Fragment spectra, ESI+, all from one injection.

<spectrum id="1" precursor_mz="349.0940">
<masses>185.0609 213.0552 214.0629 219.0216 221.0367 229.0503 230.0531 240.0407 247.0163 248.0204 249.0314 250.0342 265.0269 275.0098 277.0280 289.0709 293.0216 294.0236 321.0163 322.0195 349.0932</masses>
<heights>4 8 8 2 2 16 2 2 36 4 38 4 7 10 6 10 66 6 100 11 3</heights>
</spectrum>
Neutral losses: C2H4O2 to 289.0709. Best ion formula, uncertain: C17H17O8+. This scan alone may not settle the call. Some main peaks are unassigned, so the spectrum may be mixed. Elutes at 8.2 min.

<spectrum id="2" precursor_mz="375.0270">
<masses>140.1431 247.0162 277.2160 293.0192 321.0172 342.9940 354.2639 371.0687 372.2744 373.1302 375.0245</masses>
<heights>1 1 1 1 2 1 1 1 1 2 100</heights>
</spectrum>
Composition C16H13ClNaO7+; not identified further. Another ion of the same compound would help confirm this. Elutes at 8.2 min.

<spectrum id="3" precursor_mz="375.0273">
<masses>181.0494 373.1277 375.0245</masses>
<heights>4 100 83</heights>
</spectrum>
Composition C16H13ClNaO7+; not identified further. Another ion of the same compound would help confirm this. Elutes at 8.3 min.

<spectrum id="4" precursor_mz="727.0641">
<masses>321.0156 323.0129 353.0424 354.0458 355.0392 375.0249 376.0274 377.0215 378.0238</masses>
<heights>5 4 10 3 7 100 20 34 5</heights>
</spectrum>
Ion C32H26Cl2NaO14+, likely [2M+Na]+ of C16H13ClO7; structure open. Another ion of the same compound would help confirm this. (p = 0.89). Elutes at 8.3 min.

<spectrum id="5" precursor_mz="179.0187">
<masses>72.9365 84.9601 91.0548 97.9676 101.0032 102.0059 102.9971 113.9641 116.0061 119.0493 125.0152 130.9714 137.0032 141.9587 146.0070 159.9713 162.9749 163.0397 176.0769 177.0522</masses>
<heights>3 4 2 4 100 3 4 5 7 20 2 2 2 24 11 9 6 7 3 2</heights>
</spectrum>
Composition C4H12NaO2S2+; not identified further. This scan alone may not settle the call. (p = 0.91). Elutes at 8.4 min.

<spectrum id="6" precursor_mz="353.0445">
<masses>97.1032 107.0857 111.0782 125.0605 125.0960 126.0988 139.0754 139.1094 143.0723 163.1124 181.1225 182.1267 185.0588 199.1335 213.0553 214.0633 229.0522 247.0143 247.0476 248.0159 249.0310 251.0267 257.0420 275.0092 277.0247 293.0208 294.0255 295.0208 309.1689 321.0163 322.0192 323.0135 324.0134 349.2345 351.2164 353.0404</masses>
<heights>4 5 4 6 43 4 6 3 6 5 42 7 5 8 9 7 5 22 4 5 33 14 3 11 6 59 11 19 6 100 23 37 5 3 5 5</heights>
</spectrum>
Neutral losses: CH4O to 321.0163, C2H4O2 to 293.0208. Ion C16H14ClO7+, likely [M+H]+ of C16H13ClO7; structure open. Elutes at 8.4 min.

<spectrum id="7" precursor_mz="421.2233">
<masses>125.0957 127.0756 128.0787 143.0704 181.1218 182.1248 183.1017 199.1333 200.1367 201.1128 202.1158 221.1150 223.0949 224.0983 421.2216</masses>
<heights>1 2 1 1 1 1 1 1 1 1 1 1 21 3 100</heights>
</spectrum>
Assigned ions: 223.0949 C10H16NaO4+, 201.1128 C10H17O4+, 181.1218 C11H17O2+, 127.0756 C7H11O2+. Tentatively CCC(CC1CCC(C(C)C(=O)O)O1)OC(=O)C(C)C1CCC(CC(C)=O)O1 or a related isomer (C21H34O7, [M+Na]+). (p = 0.60). Elutes at 8.4 min.
Possible structures for C21H34O7 [M+Na]+ (probability): CCC(CC1CCC(C(C)C(=O)O)O1)OC(=O)C(C)C1CCC(CC(C)=O)O1 30%; none of these 70%

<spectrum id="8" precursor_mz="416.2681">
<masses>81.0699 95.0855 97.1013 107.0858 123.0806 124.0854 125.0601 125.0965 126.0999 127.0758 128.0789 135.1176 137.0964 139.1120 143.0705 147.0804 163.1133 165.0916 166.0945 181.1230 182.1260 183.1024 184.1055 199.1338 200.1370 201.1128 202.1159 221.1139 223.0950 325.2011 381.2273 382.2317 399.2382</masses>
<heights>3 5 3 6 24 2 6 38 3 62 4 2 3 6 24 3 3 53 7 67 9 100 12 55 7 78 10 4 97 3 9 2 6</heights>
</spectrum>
[M+NH4]+ of C21H34O7, probably CCC(CC1CCC(C(C)C(=O)O)O1)OC(=O)C(C)C1CCC(CC(C)=O)O1. Likely class: Carboxylic acids and derivatives. (p = 0.84). Elutes at 8.4 min.
Possible structures for C21H34O7 [M+NH4]+ (probability): CCC(CC1CCC(C(C)C(=O)O)O1)OC(=O)C(C)C1CCC(CC(C)=O)O1 84%; none of these 16%

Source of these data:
Instrument: Maxis II HD Bruker q-TOF
Material: NIH natural products library plate 15
Method: filtering window 9 Da
Dataset: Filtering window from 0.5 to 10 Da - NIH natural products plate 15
